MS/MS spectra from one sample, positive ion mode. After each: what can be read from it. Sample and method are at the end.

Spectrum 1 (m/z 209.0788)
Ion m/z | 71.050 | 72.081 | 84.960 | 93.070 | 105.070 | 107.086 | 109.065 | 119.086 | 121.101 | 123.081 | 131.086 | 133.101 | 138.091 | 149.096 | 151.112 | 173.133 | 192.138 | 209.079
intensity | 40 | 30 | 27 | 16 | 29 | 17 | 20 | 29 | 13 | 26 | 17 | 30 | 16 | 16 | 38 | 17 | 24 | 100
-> Ion formula probably C9H14NaO4+. (p = 0.56). Observed at 2.0 min.
Peak formulas, by exact mass: 71.050 C4H7O+ (loss of C5H7NaO3) | 93.070 C7H9+ (loss of C2H5NaO4) | 105.070 C8H9+ (loss of CH5NaO4) | 107.086 C8H11+ (loss of CH3NaO4) | 109.065 C7H9O+ (loss of C2H5NaO3) | 209.079 precursor

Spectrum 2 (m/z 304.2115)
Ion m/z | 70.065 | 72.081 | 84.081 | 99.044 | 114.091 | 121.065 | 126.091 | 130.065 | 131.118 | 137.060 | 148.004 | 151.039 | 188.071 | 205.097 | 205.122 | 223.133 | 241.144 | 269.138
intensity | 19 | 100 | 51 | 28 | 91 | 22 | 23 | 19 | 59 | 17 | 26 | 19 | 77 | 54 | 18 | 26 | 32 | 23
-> A weak lead: CAR 8:0;O, C15H29NO5, [M+H]+. This scan alone may not settle the call. (p = 0.54). Observed at 2.1 min.
Peak formulas, by exact mass: 70.065 C4H8N+ | 72.081 C4H10N+ | 84.081 C5H10N+ | 99.044 C5H7O2+ | 114.091 C6H12NO+ (loss of C9H18O4) | 121.065 C8H9O+ (loss of C7H21NO4) | 126.091 C7H12NO+ (loss of C8H18O4) | 130.065 C9H8N+ (loss of C6H22O5) | 137.060 C8H9O2+ (loss of C7H21NO3) | 151.039 C8H7O3+ (loss of C7H23NO2) | 205.122 C13H17O2+ (loss of C2H13NO3) | 223.133 C13H19O3+ (loss of C2H11NO2) | 241.144 C13H21O4+ (loss of C2H9NO)

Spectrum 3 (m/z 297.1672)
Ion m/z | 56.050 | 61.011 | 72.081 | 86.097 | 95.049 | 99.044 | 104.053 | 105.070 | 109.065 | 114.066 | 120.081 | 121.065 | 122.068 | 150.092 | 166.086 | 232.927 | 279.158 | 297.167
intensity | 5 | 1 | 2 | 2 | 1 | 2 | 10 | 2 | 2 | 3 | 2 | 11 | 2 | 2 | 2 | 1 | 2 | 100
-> Likely inorganic or metal-containing ion. This scan alone may not settle the call. (p = 0.78). Observed at 2.1 min.

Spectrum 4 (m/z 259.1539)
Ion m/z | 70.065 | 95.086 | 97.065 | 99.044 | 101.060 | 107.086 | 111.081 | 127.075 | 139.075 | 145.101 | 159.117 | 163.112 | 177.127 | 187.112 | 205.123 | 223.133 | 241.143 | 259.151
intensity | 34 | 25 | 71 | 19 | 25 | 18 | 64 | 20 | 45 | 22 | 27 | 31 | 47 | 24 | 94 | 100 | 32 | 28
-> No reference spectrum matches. Formula: undetermined. Losses from the precursor: H2O to 241.143, 2 H2O to 223.133, 3 H2O to 205.123. Small ions: 107.086 C8H11+, 95.086 C7H11+, 70.065 C4H8N+. Observed at 2.1 min.

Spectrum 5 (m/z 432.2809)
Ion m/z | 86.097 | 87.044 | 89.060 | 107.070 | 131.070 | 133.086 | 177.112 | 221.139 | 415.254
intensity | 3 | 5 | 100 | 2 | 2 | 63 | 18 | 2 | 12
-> [M+NH4]+ of C18H38O10, probably Nonaethylene glycol, OCCOCCOCCOCCOCCOCCOCCOCCOCCO. (p = 0.88). Observed at 2.1 min.
Candidates for C18H38O10 [M+NH4]+, with the chance of each: Nonaethylene glycol, OCCOCCOCCOCCOCCOCCOCCOCCOCCO: 0.88 | something else: 0.12
Peak formulas, by exact mass: 87.044 C4H7O2+ | 89.060 C4H9O2+ from *CCOCCO | 177.112 C8H17O4+ from *CCOCCOCCOCCO | 415.254 C18H39O10+ (loss of NH3)

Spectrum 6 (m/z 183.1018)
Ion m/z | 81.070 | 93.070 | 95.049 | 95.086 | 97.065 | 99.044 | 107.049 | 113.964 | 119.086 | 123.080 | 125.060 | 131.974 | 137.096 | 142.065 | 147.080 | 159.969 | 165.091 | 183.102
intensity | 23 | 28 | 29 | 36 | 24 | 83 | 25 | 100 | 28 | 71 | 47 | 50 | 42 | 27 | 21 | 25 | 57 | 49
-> Likely formula C10H14O3 ([M+H]+, ion C10H15O3+). (p = 0.82). Observed at 2.1 min.
Peak formulas, by exact mass: 81.070 C6H9+ (loss of C4H6O3) | 93.070 C7H9+ (loss of C3H6O3) | 95.049 C6H7O+ (loss of C4H8O2) | 95.086 C7H11+ (loss of C3H4O3) | 97.065 C6H9O+ (loss of C4H6O2) | 99.044 C5H7O2+ (loss of C5H8O) | 107.049 C7H7O+ (loss of C3H8O2) | 119.086 C9H11+ (loss of CH2O2 + H2O) | 125.060 C7H9O2+ (loss of C3H6O) | 137.096 C9H13O+ (loss of CH2O2) | 147.080 C10H11O+ (loss of 2 H2O) | 165.091 C10H13O2+ (loss of H2O) | 183.102 precursor

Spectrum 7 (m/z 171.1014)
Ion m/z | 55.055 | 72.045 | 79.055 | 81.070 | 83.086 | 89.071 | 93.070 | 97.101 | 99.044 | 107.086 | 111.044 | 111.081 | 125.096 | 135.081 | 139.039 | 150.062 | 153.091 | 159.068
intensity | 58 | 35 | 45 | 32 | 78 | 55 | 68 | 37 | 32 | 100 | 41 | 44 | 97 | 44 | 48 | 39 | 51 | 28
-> Likely formula C9H14O3 ([M+H]+, ion C9H15O3+). (p = 0.85). Observed at 2.1 min.
Peak formulas, by exact mass: 55.055 C4H7+ (loss of C5H8O3) | 79.055 C6H7+ (loss of C3H8O3) | 81.070 C6H9+ (loss of C3H6O3) | 83.086 C6H11+ (loss of C3H4O3) | 93.070 C7H9+ (loss of C2H6O3) | 97.101 C7H13+ (loss of C2H2O3) | 99.044 C5H7O2+ (loss of C4H8O) | 107.086 C8H11+ (loss of CH2O2 + H2O) | 111.044 C6H7O2+ (loss of C3H8O) | 111.081 C7H11O+ (loss of C2H4O2) | 135.081 C9H11O+ (loss of 2 H2O) | 153.091 C9H13O2+ (loss of H2O)

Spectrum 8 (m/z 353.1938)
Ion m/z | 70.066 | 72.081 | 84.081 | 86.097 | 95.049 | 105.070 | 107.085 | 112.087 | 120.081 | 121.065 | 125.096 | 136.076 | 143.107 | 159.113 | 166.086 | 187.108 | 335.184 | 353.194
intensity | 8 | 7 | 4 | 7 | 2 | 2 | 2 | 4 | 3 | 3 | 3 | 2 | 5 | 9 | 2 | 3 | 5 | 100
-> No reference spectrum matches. Formula: undetermined. Losses from the precursor: H2O to 335.184. Small ions: 143.107 C8H15O2+, 120.081 C8H10N+, 107.085 C8H11+, 105.070 C8H9+, 86.097 C5H12N+, 84.081 C5H10N+, 72.081 C4H10N+, 70.066 C4H8N+. Observed at 2.1 min.

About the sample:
Source: Homo sapiens
Mass spectrometer: Q Exactive
Material: vagina
Method: C18 positive ESI, Q Exactive
Clinical group: healthy
Extract: ethanol-water (9:1)
Title: Amerindians UrbanizationGradient
